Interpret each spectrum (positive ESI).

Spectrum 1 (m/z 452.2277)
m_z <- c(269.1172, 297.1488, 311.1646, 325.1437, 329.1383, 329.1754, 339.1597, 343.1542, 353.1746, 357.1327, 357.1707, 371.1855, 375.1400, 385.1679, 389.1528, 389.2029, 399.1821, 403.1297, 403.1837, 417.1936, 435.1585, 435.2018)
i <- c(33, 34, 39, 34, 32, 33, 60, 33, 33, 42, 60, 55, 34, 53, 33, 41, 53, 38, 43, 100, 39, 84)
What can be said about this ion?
C23H34NO8+; most likely C23H30O8 as [M+NH4]+. No structure assigned. Retention time: 439 s.

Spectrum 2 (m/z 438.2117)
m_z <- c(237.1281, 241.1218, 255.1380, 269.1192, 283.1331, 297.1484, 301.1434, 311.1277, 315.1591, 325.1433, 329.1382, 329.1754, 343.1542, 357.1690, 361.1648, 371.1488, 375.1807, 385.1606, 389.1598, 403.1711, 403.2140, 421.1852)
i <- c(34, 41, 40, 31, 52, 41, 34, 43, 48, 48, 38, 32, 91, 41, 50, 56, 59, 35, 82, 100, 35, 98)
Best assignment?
C22H32NO8+; most likely C22H28O8 as [M+NH4]+. No structure assigned. Retention time: 462 s.

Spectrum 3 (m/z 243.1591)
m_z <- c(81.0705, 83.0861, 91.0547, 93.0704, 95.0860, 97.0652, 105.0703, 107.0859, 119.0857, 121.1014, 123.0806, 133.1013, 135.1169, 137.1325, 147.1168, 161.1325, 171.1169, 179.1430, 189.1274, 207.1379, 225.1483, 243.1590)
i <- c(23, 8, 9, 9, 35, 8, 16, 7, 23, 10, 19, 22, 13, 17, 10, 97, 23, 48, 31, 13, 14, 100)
assignment <- c("C6H9+ (loss of C7H14O4)", "C6H11+ (loss of C7H12O4)", "C7H7+ (loss of C6H16O4)", "C7H9+ (loss of C6H14O4)", "C7H11+ (loss of C6H12O4)", "C6H9O+ (loss of C7H14O3)", "C8H9+ (loss of C5H14O4)", "C8H11+ (loss of C5H12O4)", "C9H11+ (loss of C4H12O4)", "C9H13+ (loss of C4H10O4)", "C8H11O+ (loss of C5H12O3)", "C10H13+ (loss of C3H10O4)", "C10H15+ (loss of C3H8O4)", "C10H17+ (loss of C3H6O4)", "C11H15+ (loss of C2H8O4)", "C12H17+ (loss of CH6O4)", "C13H15+ (loss of H8O4)", "C12H19O+ (loss of CH2O2 + H2O)", "C13H17O+ (loss of 3 H2O)", "C13H19O2+ (loss of 2 H2O)", NA, "C13H23O4+ (precursor)")
Best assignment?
C13H23O4+; most likely C13H22O4 as [M+H]+. No structure assigned. Likely class: Fatty Acyls. Retention time: 466 s.

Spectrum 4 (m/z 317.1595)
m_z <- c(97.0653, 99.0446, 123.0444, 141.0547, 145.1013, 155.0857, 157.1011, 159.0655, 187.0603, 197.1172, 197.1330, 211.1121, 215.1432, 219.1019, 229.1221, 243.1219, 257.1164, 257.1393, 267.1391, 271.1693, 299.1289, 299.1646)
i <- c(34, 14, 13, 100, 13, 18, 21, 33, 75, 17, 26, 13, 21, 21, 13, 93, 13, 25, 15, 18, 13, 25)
assignment <- c("C6H9O+", "C5H7O2+", "C7H7O2+ (loss of C8H18O5)", "C7H9O3+ (loss of C8H16O4)", "C11H13+ (loss of C4H12O7)", "C12H11+ (loss of C3H14O7)", "C12H13+ (loss of C3H12O7)", "C7H11O4+ (loss of C8H14O3)", "C8H11O5+ (loss of C7H14O2)", "C11H17O3+ (loss of C4H8O4)", NA, NA, NA, "C13H15O3+ (loss of C2H10O4)", NA, NA, NA, "C13H21O5+ (loss of C2H4O2)", NA, NA, NA, NA)
What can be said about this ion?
Tentative composition C15H25O7+. Retention time: 462 s.

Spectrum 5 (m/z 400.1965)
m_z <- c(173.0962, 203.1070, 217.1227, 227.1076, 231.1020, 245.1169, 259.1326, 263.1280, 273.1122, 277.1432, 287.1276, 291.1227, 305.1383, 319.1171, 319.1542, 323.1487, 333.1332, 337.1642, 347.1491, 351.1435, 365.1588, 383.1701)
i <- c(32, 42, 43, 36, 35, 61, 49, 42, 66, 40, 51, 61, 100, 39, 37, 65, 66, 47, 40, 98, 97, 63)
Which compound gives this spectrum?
C19H30NO8+; most likely C19H26O8 as [M+NH4]+. No structure assigned. Retention time: 458 s.

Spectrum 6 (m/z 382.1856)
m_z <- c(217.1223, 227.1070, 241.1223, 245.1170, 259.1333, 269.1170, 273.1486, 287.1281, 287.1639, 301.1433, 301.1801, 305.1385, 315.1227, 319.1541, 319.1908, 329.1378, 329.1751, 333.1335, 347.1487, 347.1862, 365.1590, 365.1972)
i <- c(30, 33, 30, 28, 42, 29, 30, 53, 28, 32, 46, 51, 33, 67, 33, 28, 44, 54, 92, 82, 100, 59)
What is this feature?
C19H28NO7+; most likely C19H24O7 as [M+NH4]+. No structure assigned. Retention time: 437 s.

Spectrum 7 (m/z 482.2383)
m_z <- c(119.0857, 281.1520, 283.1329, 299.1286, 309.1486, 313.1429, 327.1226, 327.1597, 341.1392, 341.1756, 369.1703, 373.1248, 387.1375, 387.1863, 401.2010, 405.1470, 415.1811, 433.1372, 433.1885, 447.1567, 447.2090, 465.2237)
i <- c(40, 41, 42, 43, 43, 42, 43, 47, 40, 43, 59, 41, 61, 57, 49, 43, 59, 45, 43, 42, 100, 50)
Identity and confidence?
Ion formula C24H36NO9+; adduct and structure open. Much of the strong signal is not assigned to this ion. Retention time: 438 s.

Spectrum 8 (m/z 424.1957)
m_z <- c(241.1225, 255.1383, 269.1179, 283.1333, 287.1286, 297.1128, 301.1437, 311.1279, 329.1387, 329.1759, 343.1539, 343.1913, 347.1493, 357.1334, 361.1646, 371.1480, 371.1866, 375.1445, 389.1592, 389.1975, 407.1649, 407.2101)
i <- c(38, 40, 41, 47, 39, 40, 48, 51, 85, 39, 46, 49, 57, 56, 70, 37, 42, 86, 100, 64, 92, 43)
assignment <- c("C16H17O2+ (loss of C5H13NO6)", "C17H19O2+ (loss of C4H11NO6)", NA, "C18H19O3+ (loss of C3H11NO5)", "C17H19O4+ (loss of C4H11NO4)", "C18H17O4+ (loss of C3H13NO4)", "C18H21O4+ (loss of C3H9NO4)", "C19H19O4+ (loss of C2H11NO4)", "C19H21O5+ (loss of C2H9NO3)", "C20H25O4+ (loss of CH5NO4)", NA, NA, "C19H23O6+ (loss of C2H7NO2)", NA, NA, NA, NA, "C20H23O7+ (loss of CH7NO)", NA, NA, NA, NA)
Which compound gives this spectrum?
C21H30NO8+; most likely C21H26O8 as [M+NH4]+. No structure assigned. Retention time: 441 s.

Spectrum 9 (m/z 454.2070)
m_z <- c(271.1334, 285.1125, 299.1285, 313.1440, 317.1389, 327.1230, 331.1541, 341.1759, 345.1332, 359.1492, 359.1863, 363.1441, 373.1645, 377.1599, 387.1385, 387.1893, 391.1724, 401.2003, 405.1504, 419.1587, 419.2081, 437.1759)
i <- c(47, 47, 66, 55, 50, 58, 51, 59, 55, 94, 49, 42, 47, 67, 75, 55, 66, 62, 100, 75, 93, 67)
assignment <- c("C17H19O3+ (loss of C5H13NO6)", NA, NA, "C19H21O4+ (loss of C3H11NO5)", "C18H21O5+ (loss of C4H11NO4)", "C19H19O5+ (loss of C3H13NO4)", "C19H23O5+ (loss of C3H9NO4)", "C21H25O4+ (loss of CH7NO5)", NA, "C20H23O6+ (loss of C2H9NO3)", "C21H27O5+ (loss of CH5NO4)", "C19H23O7+ (loss of C3H9NO2)", NA, "C20H25O7+ (loss of C2H7NO2)", NA, "C18H29NO8+•", NA, NA, NA, NA, NA, NA)
Identity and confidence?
Ion formula C22H32NO9+; adduct and structure open. Retention time: 463 s.

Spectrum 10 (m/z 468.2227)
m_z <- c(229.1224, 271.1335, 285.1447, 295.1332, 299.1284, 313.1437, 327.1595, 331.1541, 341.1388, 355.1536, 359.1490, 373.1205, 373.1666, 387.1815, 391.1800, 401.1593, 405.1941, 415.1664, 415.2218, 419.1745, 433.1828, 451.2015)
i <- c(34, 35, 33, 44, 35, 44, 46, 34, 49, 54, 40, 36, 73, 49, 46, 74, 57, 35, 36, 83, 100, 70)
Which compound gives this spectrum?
Ion formula C23H34NO9+; adduct and structure open. Retention time: 441 s.

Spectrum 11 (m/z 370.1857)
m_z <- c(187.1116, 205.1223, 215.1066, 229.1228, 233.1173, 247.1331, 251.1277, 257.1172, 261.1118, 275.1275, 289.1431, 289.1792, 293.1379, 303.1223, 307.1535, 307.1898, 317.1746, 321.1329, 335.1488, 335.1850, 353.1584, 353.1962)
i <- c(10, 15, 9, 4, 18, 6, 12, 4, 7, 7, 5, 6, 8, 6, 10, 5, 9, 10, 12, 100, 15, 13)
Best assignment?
C18H28NO7+; most likely C18H24O7 as [M+NH4]+. No structure assigned. Much of the strong signal is not assigned to this ion. Retention time: 443 s.

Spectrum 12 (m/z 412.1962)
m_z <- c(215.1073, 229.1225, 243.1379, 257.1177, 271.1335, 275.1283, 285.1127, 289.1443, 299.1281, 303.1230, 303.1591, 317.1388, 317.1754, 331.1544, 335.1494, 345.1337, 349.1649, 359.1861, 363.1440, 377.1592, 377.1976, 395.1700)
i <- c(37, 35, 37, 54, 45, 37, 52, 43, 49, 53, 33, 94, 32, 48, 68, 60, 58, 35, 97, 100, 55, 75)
assignment <- c("C14H15O2+ (loss of C6H15NO6)", "C15H17O2+ (loss of C5H13NO6)", "C16H19O2+ (loss of C4H11NO6)", NA, "C17H19O3+ (loss of C3H11NO5)", "C16H19O4+ (loss of C4H11NO4)", "C17H17O4+ (loss of C3H13NO4)", "C17H21O4+ (loss of C3H9NO4)", "C18H19O4+ (loss of C2H11NO4)", "C17H19O5+ (loss of C3H11NO3)", NA, "C18H21O5+ (loss of C2H9NO3)", "C19H25O4+ (loss of CH5NO4)", "C19H23O5+ (loss of CH7NO3)", "C18H23O6+ (loss of C2H7NO2)", "C19H21O6+ (loss of CH9NO2)", "C19H25O6+ (loss of CH5NO2)", NA, "C19H23O7+ (loss of CH7NO)", NA, NA, NA)
Which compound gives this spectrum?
C20H30NO8+; most likely C20H26O8 as [M+NH4]+. No structure assigned. Retention time: 454 s.

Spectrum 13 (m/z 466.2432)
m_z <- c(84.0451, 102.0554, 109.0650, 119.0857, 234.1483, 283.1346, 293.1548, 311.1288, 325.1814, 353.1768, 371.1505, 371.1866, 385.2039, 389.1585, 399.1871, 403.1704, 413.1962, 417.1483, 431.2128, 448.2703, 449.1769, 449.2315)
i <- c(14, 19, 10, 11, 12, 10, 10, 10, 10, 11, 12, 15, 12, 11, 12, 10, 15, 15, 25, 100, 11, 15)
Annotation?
C24H36NO8+; most likely C24H32O8 as [M+NH4]+. No structure assigned. Retention time: 468 s.

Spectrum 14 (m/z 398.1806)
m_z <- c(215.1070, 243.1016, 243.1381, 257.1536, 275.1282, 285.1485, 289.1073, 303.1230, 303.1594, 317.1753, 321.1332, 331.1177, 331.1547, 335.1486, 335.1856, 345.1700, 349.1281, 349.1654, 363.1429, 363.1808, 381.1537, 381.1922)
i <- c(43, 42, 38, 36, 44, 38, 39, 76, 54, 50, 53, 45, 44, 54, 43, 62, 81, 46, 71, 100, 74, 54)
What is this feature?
C19H28NO8+; most likely C19H24O8 as [M+NH4]+. No structure assigned. Retention time: 436 s.

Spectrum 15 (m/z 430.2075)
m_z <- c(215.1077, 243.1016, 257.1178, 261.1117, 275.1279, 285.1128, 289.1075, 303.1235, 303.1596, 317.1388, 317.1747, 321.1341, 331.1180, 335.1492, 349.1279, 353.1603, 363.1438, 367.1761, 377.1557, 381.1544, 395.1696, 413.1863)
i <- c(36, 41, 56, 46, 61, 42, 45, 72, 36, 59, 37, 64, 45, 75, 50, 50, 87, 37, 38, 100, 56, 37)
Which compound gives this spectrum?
C20H32NO9+; most likely C20H28O9 as [M+NH4]+. No structure assigned. Retention time: 460 s.

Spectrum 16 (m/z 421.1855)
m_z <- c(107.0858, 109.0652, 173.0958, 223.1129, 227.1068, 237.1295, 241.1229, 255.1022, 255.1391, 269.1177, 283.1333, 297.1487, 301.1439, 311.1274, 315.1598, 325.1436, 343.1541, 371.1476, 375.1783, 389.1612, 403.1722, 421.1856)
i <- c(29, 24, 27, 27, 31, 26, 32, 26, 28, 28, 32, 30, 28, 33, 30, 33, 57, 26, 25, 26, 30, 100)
assignment <- c("C8H11+", "C7H9O+", "C12H13O+", "C16H15O+ (loss of C6H14O7)", "C15H15O2+ (loss of C7H14O6)", NA, "C16H17O2+ (loss of C6H12O6)", "C16H15O3+ (loss of C6H14O5)", "C17H19O2+ (loss of C5H10O6)", "C17H17O3+ (loss of C5H12O5)", "C18H19O3+ (loss of C4H10O5)", "C19H21O3+ (loss of C3H8O5)", "C18H21O4+ (loss of C4H8O4)", NA, "C19H23O4+ (loss of C3H6O4)", "C20H21O4+ (loss of C2H8O4)", "C20H23O5+ (loss of C2H6O3)", NA, NA, "C21H25O7+ (loss of CH4O)", NA, "C22H29O8+ (precursor)")
Which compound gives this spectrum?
C22H29O8+; most likely C22H28O8 as [M+H]+. No structure assigned. Retention time: 440 s.

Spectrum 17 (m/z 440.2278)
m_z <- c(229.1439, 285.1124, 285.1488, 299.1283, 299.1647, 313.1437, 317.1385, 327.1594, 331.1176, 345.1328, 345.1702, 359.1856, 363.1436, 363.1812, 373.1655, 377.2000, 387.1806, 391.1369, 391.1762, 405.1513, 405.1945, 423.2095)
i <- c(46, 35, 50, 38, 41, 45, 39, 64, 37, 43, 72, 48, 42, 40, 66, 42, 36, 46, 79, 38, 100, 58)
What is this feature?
C22H34NO8+; most likely C22H30O8 as [M+NH4]+. No structure assigned. Retention time: 467 s.

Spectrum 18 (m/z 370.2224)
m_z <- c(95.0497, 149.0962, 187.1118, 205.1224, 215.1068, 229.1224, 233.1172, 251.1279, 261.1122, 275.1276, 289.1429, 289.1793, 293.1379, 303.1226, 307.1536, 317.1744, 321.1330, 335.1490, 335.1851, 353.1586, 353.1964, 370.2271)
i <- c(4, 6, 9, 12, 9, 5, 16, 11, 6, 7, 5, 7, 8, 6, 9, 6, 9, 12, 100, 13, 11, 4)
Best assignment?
C19H32NO6+; most likely C19H28O6 as [M+NH4]+. No structure assigned. Retention time: 444 s.

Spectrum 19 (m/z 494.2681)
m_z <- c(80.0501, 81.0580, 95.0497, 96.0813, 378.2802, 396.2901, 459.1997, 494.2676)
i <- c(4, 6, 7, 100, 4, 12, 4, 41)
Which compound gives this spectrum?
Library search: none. No formula scored well. By mass alone: 96.0813 C6H10N+, 95.0497 C6H7O+. Retention time: 464 s.

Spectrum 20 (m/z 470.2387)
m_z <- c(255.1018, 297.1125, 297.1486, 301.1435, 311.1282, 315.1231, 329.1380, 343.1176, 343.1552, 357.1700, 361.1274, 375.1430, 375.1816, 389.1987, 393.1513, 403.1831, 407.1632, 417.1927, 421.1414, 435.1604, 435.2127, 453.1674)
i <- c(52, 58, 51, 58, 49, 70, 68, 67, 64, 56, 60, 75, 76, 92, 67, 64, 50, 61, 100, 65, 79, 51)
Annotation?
C23H36NO9+; most likely C23H32O9 as [M+NH4]+. No structure assigned. Retention time: 447 s.

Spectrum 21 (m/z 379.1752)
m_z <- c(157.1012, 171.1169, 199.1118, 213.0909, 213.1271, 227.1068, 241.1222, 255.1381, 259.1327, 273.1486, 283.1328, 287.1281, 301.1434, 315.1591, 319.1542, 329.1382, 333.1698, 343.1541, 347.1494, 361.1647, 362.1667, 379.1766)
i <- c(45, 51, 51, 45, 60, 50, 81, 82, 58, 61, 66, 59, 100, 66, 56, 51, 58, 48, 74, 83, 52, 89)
assignment <- c("C12H13+", "C13H15+", "C14H15O+ (loss of C6H12O6)", "C14H13O2+ (loss of C6H14O5)", NA, "C15H15O2+ (loss of C5H12O5)", "C16H17O2+ (loss of C4H10O5)", "C17H19O2+ (loss of C3H8O5)", NA, "C17H21O3+ (loss of C3H6O4)", NA, "C17H19O4+ (loss of C3H8O3)", NA, NA, "C18H23O5+ (loss of C2H4O2)", NA, "C19H25O5+ (loss of CH2O2)", NA, "C19H23O6+ (loss of CH4O)", "C20H25O6+ (loss of H2O)", NA, "C20H27O7+ (precursor)")
Which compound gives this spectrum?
C20H27O7+; most likely C20H26O7 as [M+H]+. No structure assigned. Retention time: 438 s.

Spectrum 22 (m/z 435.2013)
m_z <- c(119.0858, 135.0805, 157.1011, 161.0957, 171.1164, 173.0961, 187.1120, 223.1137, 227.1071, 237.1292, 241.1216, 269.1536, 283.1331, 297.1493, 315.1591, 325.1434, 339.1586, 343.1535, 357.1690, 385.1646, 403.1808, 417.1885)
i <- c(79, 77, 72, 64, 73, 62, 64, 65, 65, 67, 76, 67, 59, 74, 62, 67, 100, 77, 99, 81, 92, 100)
assignment <- c("C9H11+", "C9H11O+", "C12H13+", "C11H13O+", NA, "C12H13O+", "C13H15O+", NA, "C15H15O2+", "C17H17O+ (loss of C6H14O7)", NA, "C18H21O2+ (loss of C5H10O6)", "C18H19O3+ (loss of C5H12O5)", "C19H21O3+ (loss of C4H10O5)", NA, NA, NA, NA, NA, NA, NA, NA)
Annotation?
Tentative composition C23H31O8+. Retention time: 467 s.
Ranked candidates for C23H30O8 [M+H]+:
- COC(=O)C1CC(OC(C)=O)C(=O)C2C1(C)CCC1C(O)OC(c3ccoc3)CC12C (13%)
- COC1=CC(C)C2CC3OC(=O)CC4C(C)(OC(C)=O)C(=O)C(O)C(C2(C)C1=O)C34C (5%)
- C=C1C(=O)C23CC1C(O)C(OC(C)=O)C2C12COC(OC)C1C(C)(C)CCC2OC3=O (3%)
- C=C1C(=O)C23CC1CC(O)C2C1(COC3=O)C(OC(C)=O)CCC2(C)COC(OC)C21 (3%)
- not listed (76%)

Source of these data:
Source given for the study: environmental samples
MS platform: Q Exactive
Preparation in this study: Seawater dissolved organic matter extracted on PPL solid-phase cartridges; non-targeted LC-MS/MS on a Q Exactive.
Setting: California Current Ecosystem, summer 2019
Extract: PPL solid-phase extraction
Material: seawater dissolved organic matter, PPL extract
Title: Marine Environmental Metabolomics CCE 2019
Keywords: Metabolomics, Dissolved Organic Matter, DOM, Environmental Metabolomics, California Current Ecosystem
